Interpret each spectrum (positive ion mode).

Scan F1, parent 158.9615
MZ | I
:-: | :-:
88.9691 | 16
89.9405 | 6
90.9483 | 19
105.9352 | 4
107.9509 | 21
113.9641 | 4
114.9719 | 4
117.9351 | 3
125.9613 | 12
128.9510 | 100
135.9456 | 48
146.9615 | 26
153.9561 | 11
Likely inorganic or metal-containing ion. (p = 0.80). RT 1.9 min.

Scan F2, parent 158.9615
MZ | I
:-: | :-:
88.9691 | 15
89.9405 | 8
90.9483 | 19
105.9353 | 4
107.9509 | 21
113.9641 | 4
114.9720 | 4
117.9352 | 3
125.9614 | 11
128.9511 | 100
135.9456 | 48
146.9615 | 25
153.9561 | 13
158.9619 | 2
Likely inorganic or metal-containing ion. (p = 0.80). RT 2.0 min.

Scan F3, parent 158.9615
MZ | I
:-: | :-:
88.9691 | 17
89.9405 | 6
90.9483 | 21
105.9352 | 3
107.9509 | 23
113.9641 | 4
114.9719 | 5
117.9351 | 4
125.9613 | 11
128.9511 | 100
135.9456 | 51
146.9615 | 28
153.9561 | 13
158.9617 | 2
Likely inorganic or metal-containing ion. (p = 0.80). RT 2.1 min.

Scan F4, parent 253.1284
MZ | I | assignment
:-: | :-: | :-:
87.0448 | 10 | C4H7O2+ (C6H14O5 lost)
89.0604 | 20 | C4H9O2+ (C6H12O5 lost)
103.0395 | 100 | C4H7O3+ (C6H14O4 lost)
121.0864 | 3 | 
131.0706 | 3 | 
133.0861 | 9 | C6H13O3+ (C4H8O4 lost)
147.0654 | 3 | 
195.1231 | 4 | 
235.1179 | 9 | C10H19O6+ (H2O lost)
[M+H]+ of C10H20O7; best candidate, uncertain: O=C(CO)OCCOCCOCCOCCO. (p = 0.52). RT 2.1 min.
Possible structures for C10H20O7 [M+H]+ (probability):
- 52% O=C(CO)OCCOCCOCCOCCO
- 48% other

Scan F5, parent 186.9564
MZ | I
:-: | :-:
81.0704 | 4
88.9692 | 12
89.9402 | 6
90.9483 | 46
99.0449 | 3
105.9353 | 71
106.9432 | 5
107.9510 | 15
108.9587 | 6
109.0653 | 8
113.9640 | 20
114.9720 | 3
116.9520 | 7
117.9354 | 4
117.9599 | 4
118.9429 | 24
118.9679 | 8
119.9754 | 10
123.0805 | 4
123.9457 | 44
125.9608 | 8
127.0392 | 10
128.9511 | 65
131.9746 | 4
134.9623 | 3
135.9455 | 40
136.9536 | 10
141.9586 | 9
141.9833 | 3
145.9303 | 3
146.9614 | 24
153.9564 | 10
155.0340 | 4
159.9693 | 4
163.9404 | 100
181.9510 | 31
Likely inorganic or metal-containing ion. (p = 0.80). RT 2.2 min.

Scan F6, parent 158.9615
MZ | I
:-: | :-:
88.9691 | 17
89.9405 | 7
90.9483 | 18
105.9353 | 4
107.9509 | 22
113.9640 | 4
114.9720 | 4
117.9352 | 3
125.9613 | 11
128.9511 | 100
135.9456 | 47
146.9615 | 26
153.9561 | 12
Likely inorganic or metal-containing ion. (p = 0.80). RT 2.2 min.

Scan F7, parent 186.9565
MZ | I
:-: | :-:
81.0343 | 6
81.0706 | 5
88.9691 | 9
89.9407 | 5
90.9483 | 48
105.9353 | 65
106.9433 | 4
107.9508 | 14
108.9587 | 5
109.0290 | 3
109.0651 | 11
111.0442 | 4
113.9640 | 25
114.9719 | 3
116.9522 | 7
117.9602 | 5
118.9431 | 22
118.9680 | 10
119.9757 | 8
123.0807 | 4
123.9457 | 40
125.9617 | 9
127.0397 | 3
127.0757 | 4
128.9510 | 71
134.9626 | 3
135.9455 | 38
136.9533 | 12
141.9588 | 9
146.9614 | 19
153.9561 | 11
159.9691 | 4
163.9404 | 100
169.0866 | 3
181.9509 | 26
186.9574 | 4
Likely inorganic or metal-containing ion. (p = 0.80). RT 2.3 min.

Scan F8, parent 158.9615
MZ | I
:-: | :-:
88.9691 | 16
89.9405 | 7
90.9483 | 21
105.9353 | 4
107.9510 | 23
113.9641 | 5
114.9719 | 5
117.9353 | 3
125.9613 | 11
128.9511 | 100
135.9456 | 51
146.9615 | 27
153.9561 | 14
Likely inorganic or metal-containing ion. (p = 0.80). RT 2.3 min.

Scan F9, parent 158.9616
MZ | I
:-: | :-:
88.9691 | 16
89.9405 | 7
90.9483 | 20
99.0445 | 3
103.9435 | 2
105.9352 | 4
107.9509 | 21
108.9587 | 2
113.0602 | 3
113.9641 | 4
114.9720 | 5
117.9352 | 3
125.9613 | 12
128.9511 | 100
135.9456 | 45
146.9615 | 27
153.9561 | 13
Likely inorganic or metal-containing ion. (p = 0.80). RT 2.4 min.

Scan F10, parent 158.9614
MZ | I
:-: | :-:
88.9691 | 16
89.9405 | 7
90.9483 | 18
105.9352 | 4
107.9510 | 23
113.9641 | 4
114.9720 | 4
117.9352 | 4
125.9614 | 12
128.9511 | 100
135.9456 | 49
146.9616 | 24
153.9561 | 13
Likely inorganic or metal-containing ion. (p = 0.80). RT 2.5 min.

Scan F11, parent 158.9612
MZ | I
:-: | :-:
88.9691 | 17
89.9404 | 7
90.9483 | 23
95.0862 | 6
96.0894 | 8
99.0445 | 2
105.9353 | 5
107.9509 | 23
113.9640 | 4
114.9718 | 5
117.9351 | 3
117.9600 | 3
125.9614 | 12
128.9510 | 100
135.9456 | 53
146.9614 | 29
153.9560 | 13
Likely inorganic or metal-containing ion. (p = 0.80). RT 2.7 min.

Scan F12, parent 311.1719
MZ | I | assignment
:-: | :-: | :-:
89.0604 | 24 | C4H9O2+
99.0446 | 100 | C5H7O2+
117.0551 | 13 | C5H9O3+ (C8H18O5 lost)
131.0859 | 2 | 
133.0860 | 9 | C6H13O3+ (C7H14O5 lost)
151.0967 | 11 | C6H15O4+ (C7H12O4 lost)
159.0809 | 3 | 
161.0603 | 2 | 
161.0813 | 13 | C7H13O4+ (C6H14O4 lost)
161.0962 | 2 | 
163.0755 | 2 | 
177.0918 | 3 | 
187.0759 | 3 | 
191.0709 | 3 | 
195.1225 | 4 | 
201.0913 | 3 | 
203.1070 | 2 | 
205.0493 | 3 | 
205.0865 | 4 | 
205.1076 | 5 | C9H17O5+ (C4H10O3 lost)
219.1027 | 2 | 
229.0869 | 2 | 
233.0819 | 3 | 
247.0960 | 5 | 
265.1093 | 3 | 
275.0931 | 4 | 
293.1042 | 5 | 
294.1704 | 4 | 
Tentative composition C13H27O8+. A better scan would help confirm this. (p = 0.55). RT 2.8 min.
Possible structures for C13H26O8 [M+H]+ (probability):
- 8% O=C(O)CCOCCOCCOCCOCCOCCO
- 4% O=C(CCOCCOCCOCCOCCO)OCCO (in silico)
- 88% other

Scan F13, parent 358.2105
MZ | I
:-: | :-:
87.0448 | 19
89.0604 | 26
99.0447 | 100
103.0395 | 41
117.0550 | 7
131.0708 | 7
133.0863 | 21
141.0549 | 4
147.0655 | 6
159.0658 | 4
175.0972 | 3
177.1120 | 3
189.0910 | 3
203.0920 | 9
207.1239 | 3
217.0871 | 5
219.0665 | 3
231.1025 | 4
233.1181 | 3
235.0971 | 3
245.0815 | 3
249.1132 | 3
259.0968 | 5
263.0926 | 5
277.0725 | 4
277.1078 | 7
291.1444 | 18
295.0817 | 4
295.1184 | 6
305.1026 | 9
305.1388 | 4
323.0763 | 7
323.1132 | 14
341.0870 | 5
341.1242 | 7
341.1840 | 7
Low-mass fragments fit 131.0708 C6H11O3+, 117.0550 C5H9O3+, 103.0395 C4H7O3+, 99.0447 C5H7O2+, 89.0604 C4H9O2+, 87.0448 C4H7O2+. RT 2.9 min.

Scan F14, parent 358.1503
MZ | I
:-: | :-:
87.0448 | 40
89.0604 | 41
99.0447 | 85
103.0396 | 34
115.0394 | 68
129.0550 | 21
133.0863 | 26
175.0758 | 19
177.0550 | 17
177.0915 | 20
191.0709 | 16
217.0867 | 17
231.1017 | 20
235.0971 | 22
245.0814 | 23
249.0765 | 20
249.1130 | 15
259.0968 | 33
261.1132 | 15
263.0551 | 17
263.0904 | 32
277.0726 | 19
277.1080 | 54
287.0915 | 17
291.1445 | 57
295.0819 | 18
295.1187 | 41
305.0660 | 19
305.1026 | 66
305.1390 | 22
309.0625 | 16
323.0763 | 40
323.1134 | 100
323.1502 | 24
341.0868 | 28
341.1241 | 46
Likely metal adduct ion. (p = 0.61). RT 2.9 min.

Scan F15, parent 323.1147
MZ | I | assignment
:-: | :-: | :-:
111.0447 | 14 | C6H7O2+
143.0859 | 15 | C11H11+ (C5H8O7 lost)
159.0808 | 14 | C11H11O+ (C5H8O6 lost)
161.0606 | 13 | C10H9O2+ (C6H10O5 lost)
161.0966 | 13 | C11H13O+ (C5H6O6 lost)
171.0805 | 14 | C12H11O+ (C4H8O6 lost)
175.0751 | 24 | 
185.0967 | 15 | C13H13O+ (C3H6O6 lost)
189.0555 | 13 | C11H9O3+ (C5H10O4 lost)
189.0914 | 25 | C12H13O2+ (C4H6O5 lost)
191.0711 | 16 | C11H11O3+ (C5H8O4 lost)
199.0758 | 13 | C13H11O2+ (C3H8O5 lost)
201.0920 | 13 | C13H13O2+ (C3H6O5 lost)
203.0697 | 24 | 
203.1069 | 20 | C13H15O2+ (C3H4O5 lost)
213.0920 | 13 | C14H13O2+ (C2H6O5 lost)
215.1071 | 14 | C14H15O2+ (C2H4O5 lost)
217.0506 | 14 | C12H9O4+ (C4H10O3 lost)
217.0854 | 39 | 
217.1230 | 18 | C14H17O2+ (C2H2O5 lost)
231.0661 | 14 | C13H11O4+ (C3H8O3 lost)
231.1016 | 23 | C14H15O3+ (C2H4O4 lost)
241.0871 | 14 | C15H13O3+ (CH6O4 lost)
241.1225 | 12 | 
245.0807 | 26 | 
259.0611 | 17 | C14H11O5+ (C2H8O2 lost)
259.0966 | 31 | C15H15O4+ (CH2O2 + H2O lost)
259.1327 | 14 | 
263.0926 | 16 | C14H15O5+ (C2H4O2 lost)
277.0718 | 19 | C14H13O6+ (C2H6O lost)
277.1095 | 21 | C15H17O5+ (CH2O2 lost)
287.0930 | 28 | C16H15O5+ (2 H2O lost)
305.0685 | 17 | 
305.1048 | 52 | C16H17O6+ (H2O lost)
305.1421 | 19 | 
323.1127 | 100 | C16H19O7+ (precursor)
Tentative composition C16H19O7+. (p = 0.76). RT 3.0 min.

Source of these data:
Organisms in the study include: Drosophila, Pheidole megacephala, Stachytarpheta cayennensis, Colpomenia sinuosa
Acquired on: Q Exactive
Method: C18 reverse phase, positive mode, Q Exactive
Material: seawater dissolved organic matter
Latitude and longitude as deposited: 21.59 N, 157.95 W
Extract: methanol (100%)
Title: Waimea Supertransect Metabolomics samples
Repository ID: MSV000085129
